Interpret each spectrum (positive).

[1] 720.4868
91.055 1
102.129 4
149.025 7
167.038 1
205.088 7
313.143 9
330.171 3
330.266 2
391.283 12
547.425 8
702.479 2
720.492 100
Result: Tentative formulas, best first: C35H71NNaO12+ 0.12. Mass differences fit H2O to 702.479. Small ions: 91.055 C7H7+. tR 260 s.

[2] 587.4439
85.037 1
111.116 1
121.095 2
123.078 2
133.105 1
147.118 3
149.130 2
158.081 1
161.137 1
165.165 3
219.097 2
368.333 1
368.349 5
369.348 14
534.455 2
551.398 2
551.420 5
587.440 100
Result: Small ions: 165.165 C12H21+, 111.116 C8H15+. tR 320 s.

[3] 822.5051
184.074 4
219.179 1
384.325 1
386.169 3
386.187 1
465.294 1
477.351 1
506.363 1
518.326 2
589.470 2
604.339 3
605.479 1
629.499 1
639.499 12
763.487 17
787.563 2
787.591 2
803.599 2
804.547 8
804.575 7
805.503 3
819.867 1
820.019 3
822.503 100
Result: Best ion formula, uncertain: C48H69N3NaO7+. Another ion of the same compound would help confirm this. tR 309 s.

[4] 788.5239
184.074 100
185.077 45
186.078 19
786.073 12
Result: Best ion formula, uncertain: C40H78NNaO10P+. The selected precursor is its M+2 isotope peak. tR 419 s.

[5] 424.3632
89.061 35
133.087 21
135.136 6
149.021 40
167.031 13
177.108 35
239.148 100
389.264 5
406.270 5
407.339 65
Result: Mass differences fit NH3 to 407.339. Small ions: 133.087 C6H13O3+. tR 341 s.

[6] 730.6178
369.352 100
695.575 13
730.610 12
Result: Probably CE 22:6;O, C49H76O3, as [M+NH4]+. tR 555 s.
Fragment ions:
m/z 730.610 precursor
m/z 695.575 C49H75O2+ (H2O + NH3 lost)
m/z 369.352 C27H45+

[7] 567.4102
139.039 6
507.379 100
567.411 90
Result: Tentative formulas, best first: C28H60N2O7P+ 0.11. tR 324 s.

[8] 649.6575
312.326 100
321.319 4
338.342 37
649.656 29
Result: Best ion formula, uncertain: C42H85N2O2+. tR 270 s.
Fragment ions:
m/z 649.656 precursor
m/z 338.342 C22H44NO+
m/z 312.326 C20H42NO+

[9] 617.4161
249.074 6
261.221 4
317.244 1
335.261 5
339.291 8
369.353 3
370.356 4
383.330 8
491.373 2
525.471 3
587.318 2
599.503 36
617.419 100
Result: Best ion formula, uncertain: C38H58NaO5+. Another ion of the same compound would help confirm this. tR 362 s.

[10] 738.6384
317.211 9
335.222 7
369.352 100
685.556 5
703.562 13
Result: Best ion formula, uncertain: C48H84NO4+. Likely class: Steroids and steroid derivatives. tR 460 s.
Fragment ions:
m/z 369.352 C27H45+
m/z 335.222 C20H31O4+
m/z 317.211 C20H29O3+
Possible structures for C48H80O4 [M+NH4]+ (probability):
CCCCCC1CCC(C2CCC(OC(=O)CCC(=O)OC3CCC4(C)C(=CCC5C4CCC4(C)C(C(C)CCCC(C)C)CCC54)C3)CC2)CC1 31%
not listed 69%

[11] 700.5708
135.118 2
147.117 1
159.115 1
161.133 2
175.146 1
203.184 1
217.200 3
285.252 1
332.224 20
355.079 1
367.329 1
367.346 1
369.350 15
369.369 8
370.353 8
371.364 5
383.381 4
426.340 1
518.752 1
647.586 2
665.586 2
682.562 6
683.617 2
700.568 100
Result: Mass differences fit H2O to 682.562. Small ions: 161.133 C12H17+. tR 487 s.

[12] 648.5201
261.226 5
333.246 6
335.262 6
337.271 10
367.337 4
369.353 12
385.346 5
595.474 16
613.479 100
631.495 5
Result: The ion is C39H70NO6+. tR 311 s.

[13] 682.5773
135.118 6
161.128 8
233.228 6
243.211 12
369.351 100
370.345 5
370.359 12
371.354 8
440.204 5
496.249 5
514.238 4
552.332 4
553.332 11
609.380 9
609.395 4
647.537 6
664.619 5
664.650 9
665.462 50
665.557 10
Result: Best ion formula, uncertain: C44H76NO4+. tR 505 s.
Fragment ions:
m/z 370.359 C27H46+•
m/z 369.351 C27H45+
m/z 243.211 C18H27+
m/z 233.228 C17H29+

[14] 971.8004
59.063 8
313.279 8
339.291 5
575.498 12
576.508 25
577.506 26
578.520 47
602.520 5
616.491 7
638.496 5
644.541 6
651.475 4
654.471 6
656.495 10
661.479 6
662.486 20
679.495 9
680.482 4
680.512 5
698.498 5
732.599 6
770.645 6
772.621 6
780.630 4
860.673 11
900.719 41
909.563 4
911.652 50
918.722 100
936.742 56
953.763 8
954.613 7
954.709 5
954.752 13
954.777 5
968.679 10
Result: Best ion formula, uncertain: C59H107N2O8+. Another ion of the same compound would help confirm this. tR 471 s.

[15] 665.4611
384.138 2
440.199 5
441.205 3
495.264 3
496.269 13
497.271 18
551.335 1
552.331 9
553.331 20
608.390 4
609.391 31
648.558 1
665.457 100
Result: Best ion formula, uncertain: C42H64O4P+. The selected precursor is its M+2 isotope peak. tR 461 s.

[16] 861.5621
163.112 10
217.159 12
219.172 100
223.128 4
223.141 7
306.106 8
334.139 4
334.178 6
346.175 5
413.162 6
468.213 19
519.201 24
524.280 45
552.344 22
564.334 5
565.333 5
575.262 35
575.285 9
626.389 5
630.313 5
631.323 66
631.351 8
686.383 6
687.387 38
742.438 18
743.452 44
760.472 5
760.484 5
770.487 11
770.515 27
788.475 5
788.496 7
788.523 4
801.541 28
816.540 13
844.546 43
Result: Mass differences fit CH3NO to 816.540, C2H4O2 to 801.541. tR 345 s.

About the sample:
Sample origin: Rattus norvegicus
Feeding state: Fast
Genotype: high capacity runner
Time: 52 weeks of diet
Material: plasma
Method: reversed phase LC-QTOF
Treatment: ad libitum feeding
Project: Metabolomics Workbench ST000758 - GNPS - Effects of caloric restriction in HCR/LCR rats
